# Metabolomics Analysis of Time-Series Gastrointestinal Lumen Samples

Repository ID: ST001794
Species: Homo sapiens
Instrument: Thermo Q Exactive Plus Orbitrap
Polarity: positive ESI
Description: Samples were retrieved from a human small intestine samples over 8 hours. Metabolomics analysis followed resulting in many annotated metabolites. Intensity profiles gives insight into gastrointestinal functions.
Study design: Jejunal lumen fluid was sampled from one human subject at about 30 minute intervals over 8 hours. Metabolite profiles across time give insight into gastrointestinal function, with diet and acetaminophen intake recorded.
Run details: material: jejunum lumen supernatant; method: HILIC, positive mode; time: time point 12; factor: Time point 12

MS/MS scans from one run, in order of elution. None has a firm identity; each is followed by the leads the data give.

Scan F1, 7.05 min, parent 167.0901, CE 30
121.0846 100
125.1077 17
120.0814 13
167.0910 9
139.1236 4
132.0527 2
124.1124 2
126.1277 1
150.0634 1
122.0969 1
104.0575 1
Composition C9H12NO2+; not identified further. The selected precursor is its M+1 isotope peak.

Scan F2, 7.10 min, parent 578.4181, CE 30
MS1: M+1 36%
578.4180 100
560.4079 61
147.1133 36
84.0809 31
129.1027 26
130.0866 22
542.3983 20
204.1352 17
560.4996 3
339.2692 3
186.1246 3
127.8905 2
[M+H]+ of C32H55N3O6; a weak lead is CC(CCC(=O)NCC(=O)NC(CCCCN)C(=O)O)C1CCC2C3CCC4CC(O)CCC4(C)C3CC(O)C12C or something close to it. Likely class: Steroids and steroid derivatives.
Assigned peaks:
m/z 578.4180 C32H56N3O6+ (precursor)
m/z 560.4079 C32H54N3O5+ (loss of H2O)
m/z 339.2692 C24H35O+
m/z 204.1352 C8H18N3O3+
m/z 186.1246 C8H16N3O2+
m/z 147.1133 C6H15N2O2+
m/z 130.0866 C6H12NO2+
m/z 129.1027 C6H13N2O+
m/z 84.0809 C5H10N+
Possible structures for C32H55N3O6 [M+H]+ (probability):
CC(CCC(=O)NCC(=O)NC(CCCCN)C(=O)O)C1CCC2C3CCC4CC(O)CCC4(C)C3CC(O)C12C (15%)
CC(CCC(=O)NCC(=O)O)C1CCC2C3C(O)CC4CC(NC(CCCCN)C(=O)O)CCC4(C)C3CCC12C (9%)
CC(CCC(=O)NCC(=O)NC(CCCCN)C(=O)O)C1CCC2C3CC(O)C4CC(O)CCC4(C)C3CCC12C (in silico) (3%)
CC(CCC(=O)NCC(=O)NC(CCCCN)C(=O)O)C1CCC2C3C(O)CC4CC(O)CCC4(C)C3CCC12C (in silico) (3%)
other (70%)

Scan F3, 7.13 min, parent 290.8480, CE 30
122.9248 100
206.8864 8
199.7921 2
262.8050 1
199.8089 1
Reads as inorganic or metal-containing ion.

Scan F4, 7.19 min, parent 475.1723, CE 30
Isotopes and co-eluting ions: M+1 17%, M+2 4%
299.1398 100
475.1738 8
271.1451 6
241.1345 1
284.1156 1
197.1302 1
Tentative formulas, best first: C23H27N2O9+ (93% of fragment height). If right, neutral C23H26N2O9, [M+H]+. If C23H27N2O9+: peaks explained: 299.1398 C17H19N2O3+, 271.1451 C16H19N2O2+. Mass differences fit C6H8O6 to 299.1398.

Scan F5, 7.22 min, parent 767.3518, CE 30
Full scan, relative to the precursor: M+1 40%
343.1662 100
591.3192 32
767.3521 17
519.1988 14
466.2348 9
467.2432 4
Ion formula probably C39H51N4O12+.
Assigned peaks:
m/z 767.3521 C39H51N4O12+ (precursor)
m/z 591.3192 C33H43N4O6+
m/z 519.1988 C25H31N2O10+
m/z 467.2432 C28H35O6+
m/z 466.2348 C26H32N3O5+
m/z 343.1662 C19H23N2O4+

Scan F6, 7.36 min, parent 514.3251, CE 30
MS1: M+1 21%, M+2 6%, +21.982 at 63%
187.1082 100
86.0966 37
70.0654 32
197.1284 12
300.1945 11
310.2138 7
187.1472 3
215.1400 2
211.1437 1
Ion formula probably C24H44N5O7+.
Assigned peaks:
m/z 310.2138 C16H28N3O3+
m/z 197.1284 C10H17N2O2+
m/z 187.1082 C8H15N2O3+
m/z 86.0966 C5H12N+
m/z 70.0654 C4H8N+

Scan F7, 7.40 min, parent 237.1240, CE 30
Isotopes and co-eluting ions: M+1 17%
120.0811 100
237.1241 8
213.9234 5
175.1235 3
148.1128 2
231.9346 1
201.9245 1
Likely formula C12H16N2O3 ([M+H]+, ion C12H17N2O3+).
Assigned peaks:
m/z 237.1241 C12H17N2O3+ (precursor)
m/z 120.0811 C8H10N+

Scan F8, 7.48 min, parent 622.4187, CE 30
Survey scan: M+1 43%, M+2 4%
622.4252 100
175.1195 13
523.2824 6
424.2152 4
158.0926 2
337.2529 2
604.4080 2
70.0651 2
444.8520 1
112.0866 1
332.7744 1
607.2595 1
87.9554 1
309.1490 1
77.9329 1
Mass differences fit H2O to 604.4080. Small ions: 158.0926 C6H12N3O2+, 70.0651 C4H8N+.

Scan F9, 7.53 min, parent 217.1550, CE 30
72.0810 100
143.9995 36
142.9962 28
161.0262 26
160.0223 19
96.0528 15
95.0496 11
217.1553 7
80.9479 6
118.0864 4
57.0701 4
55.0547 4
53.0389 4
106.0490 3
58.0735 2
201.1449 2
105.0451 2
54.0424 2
Likely formula C10H20N2O3 ([M+H]+, ion C10H21N2O3+). The spectrum may be mixed.

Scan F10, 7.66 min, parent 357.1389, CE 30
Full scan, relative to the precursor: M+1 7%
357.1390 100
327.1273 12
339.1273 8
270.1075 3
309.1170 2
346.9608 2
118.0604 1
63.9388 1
Tentative formulas, best first: C18H21N4O2S+ (74% of fragment height). If right, neutral C18H20N4O2S, [M+H]+. If C18H21N4O2S+: main product ions: 339.1273 C18H19N4OS+, 327.1273 C17H19N4OS+, 309.1170 C17H17N4S+, 270.1075 C15H16N3S+, 118.0604 C3H8N3O2+. Mass differences fit H2O to 339.1273, CH2O to 327.1273.

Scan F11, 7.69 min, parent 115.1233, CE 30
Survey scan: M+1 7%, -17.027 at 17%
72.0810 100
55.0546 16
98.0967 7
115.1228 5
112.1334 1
Likely formula C6H14N2 ([M+H]+, ion C6H15N2+).
Assigned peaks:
m/z 115.1228 C6H15N2+ (precursor)
m/z 98.0967 C6H12N+ (loss of NH3)
m/z 72.0810 C4H10N+ (loss of C2H5N)
m/z 55.0546 C4H7+ (loss of C2H8N2)
Possible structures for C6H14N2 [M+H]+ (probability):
2,4,5-trimethylimidazolidine, CC1NC(C)C(C)N1 (4%)
2-methyl-1,3-diazepane, CC1NCCCCN1 (4%)
N'-ethenylbutane-1,4-diamine, C=CNCCCCN (4%)
2-(aziridin-1-yl)-2-methylpropan-1-amine, CC(C)(CN)N1CC1 (3%)
other (85%)

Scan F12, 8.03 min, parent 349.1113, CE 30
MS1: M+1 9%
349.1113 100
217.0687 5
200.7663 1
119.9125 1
Ion formula probably C12H22NaO10+.
Assigned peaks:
m/z 349.1113 C12H22NaO10+ (precursor)
m/z 217.0687 C7H14NaO6+
Possible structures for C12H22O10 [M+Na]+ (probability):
COC1OC(CO)C(O)C(O)C1OC1OCC(O)C(O)C1O (9%)
COC1OC(CO)C(OC2OCC(O)C(O)C2O)C(O)C1O (3%)
other (88%)

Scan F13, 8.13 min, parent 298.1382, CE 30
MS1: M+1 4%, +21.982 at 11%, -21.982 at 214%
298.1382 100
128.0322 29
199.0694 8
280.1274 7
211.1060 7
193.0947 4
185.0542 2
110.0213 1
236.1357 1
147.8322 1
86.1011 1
[M+Na]+ of C11H21N3O5; a weak lead is Val-Ala-Ser, CC(NC(=O)C(N)C(C)C)C(=O)NC(CO)C(=O)O or something close to it. Likely class: Polypeptides.
Assigned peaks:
m/z 298.1382 C11H21N3NaO5+ (precursor)
m/z 280.1274 C11H19N3NaO4+ (loss of H2O)
m/z 211.1060 C8H16N2NaO3+ (loss of C3H5NO2)
m/z 199.0694 C6H12N2NaO4+ (loss of C5H9NO)
m/z 193.0947 C8H14N2NaO2+
m/z 185.0542 C5H10N2NaO4+
m/z 128.0322 C3H7NNaO3+
Possible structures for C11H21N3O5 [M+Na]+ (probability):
Val-Ala-Ser, CC(NC(=O)C(N)C(C)C)C(=O)NC(CO)C(=O)O (52%)
Ile-Gly-Ser, CCC(C)C(N)C(=O)NCC(=O)NC(CO)C(=O)O (3%)
other (45%)

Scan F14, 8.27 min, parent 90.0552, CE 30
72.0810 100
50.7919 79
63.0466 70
Composition C3H8NO2+; not identified further. A better scan would help confirm this. Some main peaks are unassigned, so the spectrum may be mixed.

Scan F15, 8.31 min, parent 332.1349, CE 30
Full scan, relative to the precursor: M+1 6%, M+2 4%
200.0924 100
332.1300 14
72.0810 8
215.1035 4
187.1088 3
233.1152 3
Tentative formulas, best first: C14H22NO8+ (71% of fragment height). Mass differences fit C5H8O4 to 200.0924. Small ions: 72.0810 C4H10N+.

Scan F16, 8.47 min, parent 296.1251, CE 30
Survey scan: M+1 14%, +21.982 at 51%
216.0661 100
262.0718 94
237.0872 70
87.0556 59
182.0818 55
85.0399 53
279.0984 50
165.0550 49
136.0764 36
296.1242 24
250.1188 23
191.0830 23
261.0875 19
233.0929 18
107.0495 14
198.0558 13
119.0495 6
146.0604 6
[M+H]+ of C13H17N3O5; a weak lead is Asparaginyl-Tyrosine, NC(=O)CC(N)C(=O)NC(Cc1ccc(O)cc1)C(=O)O or something close to it.
Assigned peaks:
m/z 296.1242 C13H18N3O5+ (precursor)
m/z 279.0984 C13H15N2O5+ (loss of NH3)
m/z 261.0875 C13H13N2O4+ (loss of H2O + NH3)
m/z 250.1188 C12H16N3O3+ (loss of CH2O2)
m/z 237.0872 C11H13N2O4+ (loss of C2H5NO)
m/z 233.0929 C12H13N2O3+ (loss of CH5NO2)
m/z 216.0661 C12H10NO3+ (loss of CH8N2O2)
m/z 198.0558 C12H8NO2+ (loss of CH10N2O3)
m/z 182.0818 C9H12NO3+
m/z 165.0550 C9H9O3+
m/z 146.0604 C9H8NO+
m/z 136.0764 C8H10NO+
m/z 119.0495 C8H7O+
m/z 107.0495 C7H7O+
m/z 87.0556 C3H7N2O+
m/z 85.0399 C3H5N2O+
Possible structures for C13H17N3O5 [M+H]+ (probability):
Asparaginyl-Tyrosine, NC(=O)CC(N)C(=O)NC(Cc1ccc(O)cc1)C(=O)O (60%)
other (40%)

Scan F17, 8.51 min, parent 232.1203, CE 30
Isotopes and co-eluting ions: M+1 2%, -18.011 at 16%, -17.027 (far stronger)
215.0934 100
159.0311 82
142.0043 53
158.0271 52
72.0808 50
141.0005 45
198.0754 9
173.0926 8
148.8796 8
Mass differences fit NH3 to 215.0934. Small ions: 72.0808 C4H10N+.

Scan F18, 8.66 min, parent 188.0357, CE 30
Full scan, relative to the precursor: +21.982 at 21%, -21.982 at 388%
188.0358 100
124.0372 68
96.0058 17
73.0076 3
[M+Na]+ of C5H11NO3S; best candidate, uncertain: Methionine sulfoxide, C[S+]([O-])CCC(N)C(=O)O.
Assigned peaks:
m/z 188.0358 C5H11NNaO3S+ (precursor)
m/z 124.0372 C4H7NNaO2+ (loss of CH4OS)
m/z 96.0058 C2H3NNaO2+ (loss of C3H8OS)
Possible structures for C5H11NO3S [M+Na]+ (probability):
Methionine sulfoxide, C[S+]([O-])CCC(N)C(=O)O (63%)
other (37%)

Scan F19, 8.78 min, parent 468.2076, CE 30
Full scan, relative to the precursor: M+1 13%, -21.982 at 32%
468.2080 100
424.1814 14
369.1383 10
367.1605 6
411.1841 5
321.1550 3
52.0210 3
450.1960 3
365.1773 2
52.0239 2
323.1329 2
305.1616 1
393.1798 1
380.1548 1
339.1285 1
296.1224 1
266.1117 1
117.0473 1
Ion formula probably C18H31N5NaO8+.
Assigned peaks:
m/z 468.2080 C18H31N5NaO8+ (precursor)
m/z 450.1960 C18H29N5NaO7+ (loss of H2O)
m/z 424.1814 C16H27N5NaO7+ (loss of C2H4O)
m/z 380.1548 C14H23N5NaO6+ (loss of C4H8O2)
m/z 369.1383 C13H22N4NaO7+ (loss of C5H9NO)
m/z 367.1605 C14H24N4NaO6+
m/z 339.1285 C12H20N4NaO6+
m/z 323.1329 C12H20N4NaO5+
m/z 305.1616 C15H21N4O3+
m/z 296.1224 C11H19N3NaO5+
m/z 266.1117 C10H17N3NaO4+

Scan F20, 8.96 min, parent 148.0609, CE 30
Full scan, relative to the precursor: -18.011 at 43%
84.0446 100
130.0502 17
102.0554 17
[M+H]+ of C5H9NO4; probably glutamic acid, NC(CCC(=O)O)C(=O)O or a near isomer. Likely class: Carboxylic acids and derivatives.
Assigned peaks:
m/z 130.0502 C5H8NO3+ (loss of H2O)
m/z 102.0554 C4H8NO2+ (loss of CH2O2)
m/z 84.0446 C4H6NO+ (loss of CH2O2 + H2O)
Possible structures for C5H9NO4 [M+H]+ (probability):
glutamic acid, NC(CCC(=O)O)C(=O)O (47%)
other (53%)

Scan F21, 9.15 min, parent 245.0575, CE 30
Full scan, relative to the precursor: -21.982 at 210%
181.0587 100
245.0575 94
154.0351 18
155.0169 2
Ion formula probably C7H14N2NaO4S+. Likely class: Carboxylic acids and derivatives.
Assigned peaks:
m/z 245.0575 C7H14N2NaO4S+ (precursor)
m/z 181.0587 C6H10N2NaO3+ (loss of CH4OS)

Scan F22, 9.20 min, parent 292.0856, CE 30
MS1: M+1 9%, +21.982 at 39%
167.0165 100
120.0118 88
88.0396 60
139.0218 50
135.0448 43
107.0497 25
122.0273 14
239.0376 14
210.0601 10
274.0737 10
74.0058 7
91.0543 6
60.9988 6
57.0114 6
[M+H]+ of C11H17NO6S; best candidate, uncertain: Hawkinsin, NC(CSC1CC(O)C=CC1(O)CC(=O)O)C(=O)O. Likely class: Carboxylic acids and derivatives.
Assigned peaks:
m/z 239.0376 C11H11O4S+ (loss of 2 H2O + NH3)
m/z 167.0165 C8H7O2S+
m/z 139.0218 C7H7OS+
m/z 135.0448 C8H7O2+
m/z 122.0273 C3H8NO2S+
m/z 120.0118 C3H6NO2S+
m/z 107.0497 C7H7O+
m/z 91.0543 C7H7+
m/z 88.0396 C3H6NO2+
m/z 74.0058 C2H4NS+
Possible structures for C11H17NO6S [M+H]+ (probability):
Hawkinsin, NC(CSC1CC(O)C=CC1(O)CC(=O)O)C(=O)O (60%)
other (40%)

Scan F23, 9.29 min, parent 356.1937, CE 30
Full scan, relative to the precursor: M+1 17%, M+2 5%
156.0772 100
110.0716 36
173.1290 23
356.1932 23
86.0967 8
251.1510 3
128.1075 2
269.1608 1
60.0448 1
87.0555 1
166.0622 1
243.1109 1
[M+H]+ of C15H25N5O5; a weak lead is CC(C)CC(N)C(=O)NC(CO)C(=O)NC(Cc1cnc[nH]1)C(=O)O or something close to it.
Assigned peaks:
m/z 356.1932 C15H26N5O5+ (precursor)
m/z 173.1290 C8H17N2O2+
m/z 156.0772 C6H10N3O2+
m/z 110.0716 C5H8N3+
m/z 86.0967 C5H12N+
Possible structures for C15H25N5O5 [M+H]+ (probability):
CC(C)CC(N)C(=O)NC(CO)C(=O)NC(Cc1cnc[nH]1)C(=O)O (9%)
CCC(C)C(N)C(=O)NC(CO)C(=O)NC(Cc1cnc[nH]1)C(=O)O (3%)
other (88%)

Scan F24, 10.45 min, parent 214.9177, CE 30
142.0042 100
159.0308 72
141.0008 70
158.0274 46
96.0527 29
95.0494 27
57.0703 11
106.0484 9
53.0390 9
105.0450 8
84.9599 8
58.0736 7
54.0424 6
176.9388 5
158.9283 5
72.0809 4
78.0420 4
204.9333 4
No confident match or formula. The spectrum may be mixed.
